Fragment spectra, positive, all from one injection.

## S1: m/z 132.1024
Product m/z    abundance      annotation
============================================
132.102        1.00           C6H14NO2+ precursor
86.095         0.98           C5H12N+ loss of CH2O2
87.098         0.09
116.971        0.08
115.095        0.06
98.020         0.04
114.076        0.04
Annotation?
Tentatively Leucine, CC(C)CC(N)C(=O)O or a related isomer (C6H13NO2, [M+H]+). Likely class: Carboxylic acids and derivatives. Confidence 0.51. Eluted at 607 s.
Candidates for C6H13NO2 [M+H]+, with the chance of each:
Leucine, CC(C)CC(N)C(=O)O, p=51%
Isoleucine, CCC(C)C(N)C(=O)O, p=7%
other, p=42%

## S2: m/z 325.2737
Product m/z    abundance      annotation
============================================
279.232        1.00           C18H31O2+ loss of C2H6O
325.275        0.41           C20H37O3+ precursor
280.233        0.30
147.116        0.21           C11H15+
99.080         0.21           C6H11O+
165.126        0.07           C11H17O+
261.220        0.07           C18H29O+ loss of C2H8O2
119.085        0.07           C9H11+
323.293        0.06
95.086         0.06           C7H11+
135.117        0.06           C10H15+
163.144        0.06
307.258        0.05
153.125        0.05
251.232        0.05
180.149        0.05
243.208        0.05
131.085        0.04           C10H11+
317.199        0.04
81.071         0.04           C6H9+
109.098        0.04
164.151        0.04
83.087         0.04
154.103        0.04
266.248        0.04
193.159        0.03
123.108        0.03
173.135        0.03
What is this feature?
A weak lead: FA 18:2;O ethyl ester, C20H36O3, [M+H]+. Confidence 0.53. Eluted at 612 s.

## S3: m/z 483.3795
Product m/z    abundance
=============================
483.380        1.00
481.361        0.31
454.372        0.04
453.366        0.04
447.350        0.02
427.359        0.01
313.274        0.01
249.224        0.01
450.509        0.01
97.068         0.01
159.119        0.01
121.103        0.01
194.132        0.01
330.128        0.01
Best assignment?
Composition C30H52NaO3+; not identified further. A better scan would help confirm this. Eluted at 594 s.

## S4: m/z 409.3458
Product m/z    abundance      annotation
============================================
409.348        1.00           C29H45O+ precursor
109.101        0.24           C8H13+
149.132        0.20           C11H17+
219.175        0.19           C15H23O+
139.112        0.18           C9H15O+
95.084         0.18           C7H11+
123.118        0.18
121.099        0.17
245.193        0.17
119.086        0.16           C9H11+
135.118        0.16
173.133        0.15           C13H17+
391.337        0.15           C29H43+ loss of H2O
187.150        0.15
203.182        0.15
191.179        0.13           C14H23+
259.203        0.13
161.133        0.12           C12H17+
107.086        0.11           C8H11+
201.164        0.11           C15H21+
205.157        0.11           C14H21O+
175.149        0.11           C13H19+
177.162        0.11
147.117        0.10           C11H15+
159.116        0.10           C12H15+
133.099        0.10
199.145        0.10
313.252        0.10           C22H33O+ loss of C7H12
Annotation?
Composition C29H45O+; not identified further. A better scan would help confirm this. Confidence 0.95. Eluted at 595 s.

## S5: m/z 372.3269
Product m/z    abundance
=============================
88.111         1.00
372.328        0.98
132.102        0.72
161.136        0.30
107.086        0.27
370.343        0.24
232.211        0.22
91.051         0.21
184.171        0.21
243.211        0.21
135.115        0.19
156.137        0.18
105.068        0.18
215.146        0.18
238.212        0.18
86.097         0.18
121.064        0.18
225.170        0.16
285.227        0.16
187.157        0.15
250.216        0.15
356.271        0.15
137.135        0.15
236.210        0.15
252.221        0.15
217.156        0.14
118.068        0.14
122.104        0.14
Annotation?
Best ion formula, uncertain: C25H42NO+. A better scan would help confirm this. Some main peaks are unassigned, so the spectrum may be mixed. Eluted at 612 s.

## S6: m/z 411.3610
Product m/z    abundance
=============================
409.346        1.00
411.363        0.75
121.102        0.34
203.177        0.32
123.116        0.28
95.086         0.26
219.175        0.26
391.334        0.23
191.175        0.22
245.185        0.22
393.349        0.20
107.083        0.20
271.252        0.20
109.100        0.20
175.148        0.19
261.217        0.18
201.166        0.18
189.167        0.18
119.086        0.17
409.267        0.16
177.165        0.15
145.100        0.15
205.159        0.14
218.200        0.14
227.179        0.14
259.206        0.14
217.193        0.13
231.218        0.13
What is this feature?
Composition C29H47O+; not identified further. Eluted at 593 s.

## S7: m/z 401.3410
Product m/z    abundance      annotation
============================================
137.060        1.00           C8H9O2+
177.092        0.28
191.106        0.12           C12H15O2+
401.341        0.10           C27H45O2+ precursor
138.063        0.09
163.077        0.08
151.076        0.07
111.116        0.04
319.268        0.03
What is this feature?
Composition C27H45O2+; not identified further. A better scan would help confirm this. Confidence 0.96. Eluted at 614 s.

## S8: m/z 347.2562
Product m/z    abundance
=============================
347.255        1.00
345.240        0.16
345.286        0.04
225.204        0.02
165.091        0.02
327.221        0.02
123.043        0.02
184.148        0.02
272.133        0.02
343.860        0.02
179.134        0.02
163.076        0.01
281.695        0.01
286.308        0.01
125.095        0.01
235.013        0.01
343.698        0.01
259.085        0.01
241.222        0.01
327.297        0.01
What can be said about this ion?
Best ion formula, uncertain: C20H36NaO3+. A better scan would help confirm this. Eluted at 603 s.

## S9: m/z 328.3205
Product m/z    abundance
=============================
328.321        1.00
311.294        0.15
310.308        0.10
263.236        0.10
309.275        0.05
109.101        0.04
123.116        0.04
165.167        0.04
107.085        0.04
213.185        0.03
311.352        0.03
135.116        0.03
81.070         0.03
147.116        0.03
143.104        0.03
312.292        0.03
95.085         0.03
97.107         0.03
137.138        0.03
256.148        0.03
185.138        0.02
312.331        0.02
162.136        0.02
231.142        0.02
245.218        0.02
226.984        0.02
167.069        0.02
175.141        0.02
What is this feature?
Tentatively NAE 18:0, CCCCCCCCCCCCCCCCCC(=O)NCCO or a related isomer (C20H41NO2, [M+H]+). Eluted at 594 s.

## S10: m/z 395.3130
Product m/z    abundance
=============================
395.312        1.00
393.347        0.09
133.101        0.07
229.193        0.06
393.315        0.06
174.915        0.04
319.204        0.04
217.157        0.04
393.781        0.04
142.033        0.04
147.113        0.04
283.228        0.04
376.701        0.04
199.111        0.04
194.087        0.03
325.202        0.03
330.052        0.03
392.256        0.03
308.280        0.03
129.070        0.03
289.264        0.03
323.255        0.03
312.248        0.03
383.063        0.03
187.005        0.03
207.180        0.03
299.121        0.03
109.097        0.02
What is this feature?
Low-mass fragments fit 133.101 C10H13+, 129.070 C10H9+. Eluted at 606 s.

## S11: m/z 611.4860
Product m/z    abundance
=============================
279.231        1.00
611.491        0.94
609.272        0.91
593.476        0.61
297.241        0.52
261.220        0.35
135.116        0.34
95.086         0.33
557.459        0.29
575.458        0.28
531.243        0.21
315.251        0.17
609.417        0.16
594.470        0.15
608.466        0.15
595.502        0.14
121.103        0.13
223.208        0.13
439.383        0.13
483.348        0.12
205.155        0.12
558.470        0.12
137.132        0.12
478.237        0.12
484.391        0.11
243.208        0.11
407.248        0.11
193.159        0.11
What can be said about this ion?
Best ion formula, uncertain: C36H67O7+. A better scan would help confirm this. Eluted at 602 s.

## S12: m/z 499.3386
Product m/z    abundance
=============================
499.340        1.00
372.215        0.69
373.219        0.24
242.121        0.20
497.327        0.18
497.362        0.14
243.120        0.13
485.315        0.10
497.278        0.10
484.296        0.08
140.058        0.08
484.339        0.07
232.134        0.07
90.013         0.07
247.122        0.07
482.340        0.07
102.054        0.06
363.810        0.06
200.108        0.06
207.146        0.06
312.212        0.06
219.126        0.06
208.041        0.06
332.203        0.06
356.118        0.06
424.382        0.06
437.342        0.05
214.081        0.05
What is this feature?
Best ion formula, uncertain: C24H52O8P+. A better scan would help confirm this. Eluted at 594 s.

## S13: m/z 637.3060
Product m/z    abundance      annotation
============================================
637.304        1.00           C33H51O8P2+ precursor
581.241        0.60           C29H43O8P2+ loss of C4H8
337.024        0.20
393.088        0.18           C15H23O8P2+
582.245        0.16
525.178        0.14           C25H35O8P2+
634.478        0.09
147.119        0.04
526.189        0.04
394.083        0.04
163.016        0.03           C5H8O4P+
583.249        0.03
239.047        0.03           C11H12O4P+
633.457        0.03
355.032        0.02
635.471        0.02
338.027        0.02
151.014        0.02
227.049        0.02
Identity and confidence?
Best ion formula, uncertain: C33H51O8P2+. Confidence 0.58. Eluted at 611 s.
Candidates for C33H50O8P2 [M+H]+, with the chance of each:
CC(C)(C)c1ccc(OP2(=O)OCC3(CO2)COP(=O)(Oc2ccc(C(C)(C)C)cc2C(C)(C)C)OC3)c(C(C)(C)C)c1, p=47%
other, p=53%

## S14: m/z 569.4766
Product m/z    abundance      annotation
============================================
253.215        1.00           C16H29O2+
281.247        0.87           C18H33O2+
271.226        0.82           C16H31O3+
299.258        0.57           C18H35O3+
235.207        0.31
263.235        0.24           C18H31O+
569.479        0.20           C34H65O6+ precursor
254.218        0.19
217.196        0.19           C16H25+
135.116        0.19           C10H15+
111.117        0.13           C8H15+
272.234        0.11
165.129        0.11
97.100         0.11           C7H13+
282.248        0.10
133.100        0.09
245.224        0.09
161.132        0.08           C12H17+
151.110        0.08
83.085         0.08           C6H11+
300.263        0.07
149.132        0.07           C11H17+
179.143        0.06           C12H19O+
153.127        0.06           C10H17O+
121.100        0.06           C9H13+
125.131        0.06           C9H17+
123.117        0.06           C9H15+
81.069         0.05           C6H9+
What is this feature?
Best ion formula, uncertain: C34H65O6+. Confidence 0.69. Eluted at 607 s.

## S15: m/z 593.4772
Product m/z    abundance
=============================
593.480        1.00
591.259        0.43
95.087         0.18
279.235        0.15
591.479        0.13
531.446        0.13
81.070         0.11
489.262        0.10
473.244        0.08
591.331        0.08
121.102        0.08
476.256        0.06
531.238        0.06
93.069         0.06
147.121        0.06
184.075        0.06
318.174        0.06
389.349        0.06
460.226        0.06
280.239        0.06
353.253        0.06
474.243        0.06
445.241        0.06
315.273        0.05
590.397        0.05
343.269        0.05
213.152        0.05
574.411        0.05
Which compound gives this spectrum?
Low-mass fragments fit 121.102 C9H13+, 93.069 C7H9+, 81.070 C6H9+. Eluted at 600 s.

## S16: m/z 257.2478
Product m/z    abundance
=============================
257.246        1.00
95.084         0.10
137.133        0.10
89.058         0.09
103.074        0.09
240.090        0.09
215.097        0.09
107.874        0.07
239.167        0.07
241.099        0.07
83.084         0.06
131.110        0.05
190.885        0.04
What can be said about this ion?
Ion C16H33O2+, likely [M+H]+ of C16H32O2; structure open. Eluted at 617 s.

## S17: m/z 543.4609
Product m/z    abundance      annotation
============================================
253.216        1.00           C16H29O2+
255.230        0.68           C16H31O2+
271.226        0.58           C16H31O3+
235.207        0.45
273.244        0.34
97.102         0.34           C7H13+
543.464        0.23           C32H63O6+ precursor
168.068        0.22
541.385        0.19
272.235        0.18
135.121        0.17
219.215        0.14
147.119        0.14
217.197        0.14
220.208        0.13
274.248        0.13
254.220        0.13
149.134        0.12
193.160        0.12
540.432        0.12
95.086         0.11           C7H11+
237.209        0.11
111.116        0.10           C8H15+
151.151        0.10
507.511        0.10
175.163        0.09
252.105        0.09
121.105        0.09
Annotation?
Best ion formula, uncertain: C32H63O6+. Confidence 0.76. Eluted at 592 s.
Candidates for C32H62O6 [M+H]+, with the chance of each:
16-hydroxy-10-(16-hydroxyhexadecanoyloxy)hexadecanoic acid, O=C(O)CCCCCCCCC(CCCCCCO)OC(=O)CCCCCCCCCCCCCCCO, p=29%
other, p=71%

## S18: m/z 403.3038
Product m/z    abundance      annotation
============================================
171.139        1.00           C10H19O2+
401.344        0.18
123.042        0.12
172.139        0.11
99.117         0.05           C7H15+
337.211        0.05
149.060        0.04
221.086        0.03
163.063        0.03
165.090        0.03
Best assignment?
[M+H]+ of C22H42O6; best candidate, uncertain: Triethylene glycol bis(2-ethylhexanoate), CCCCC(CC)C(=O)OCCOCCOCCOC(=O)C(CC)CCCC. Confidence 0.62. Eluted at 597 s.
Candidates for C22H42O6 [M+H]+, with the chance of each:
Triethylene glycol bis(2-ethylhexanoate), CCCCC(CC)C(=O)OCCOCCOCCOC(=O)C(CC)CCCC, p=62%
other, p=38%

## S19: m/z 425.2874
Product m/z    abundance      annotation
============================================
425.287        1.00           C22H42NaO6+ precursor
409.347        0.06
201.162        0.02           C15H21+
410.352        0.02
189.164        0.02           C14H21+
215.180        0.02           C16H23+
187.149        0.01
175.148        0.01           C13H19+
177.163        0.01           C13H21+
163.148        0.01           C12H19+
207.173        0.01           C14H23O+
233.188        0.01           C14H26NaO+
205.159        0.01           C14H21O+
183.044        0.01
203.181        0.01
133.100        0.01
135.116        0.01           C10H15+
193.162        0.01
229.192        0.01
219.177        0.01
391.333        0.01
147.118        0.01
121.101        0.01           C9H13+
119.085        0.01           C9H11+
161.133        0.01           C12H17+
What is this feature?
Best ion formula, uncertain: C22H42NaO6+. This ion alone may not settle the call. Confidence 0.52. Eluted at 596 s.

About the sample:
Organism or sample type: Mus musculus
MS platform: maXis
Preparation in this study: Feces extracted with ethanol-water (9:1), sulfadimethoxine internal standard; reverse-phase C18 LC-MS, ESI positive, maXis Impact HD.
Time: 4 months
Health: no IgA
Extract: ethanol-water (9:1)
Method: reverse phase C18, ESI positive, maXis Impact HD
Material: feces
Antibiotics: none
Treatment: normal chow diet
Strain: FVB
Dataset: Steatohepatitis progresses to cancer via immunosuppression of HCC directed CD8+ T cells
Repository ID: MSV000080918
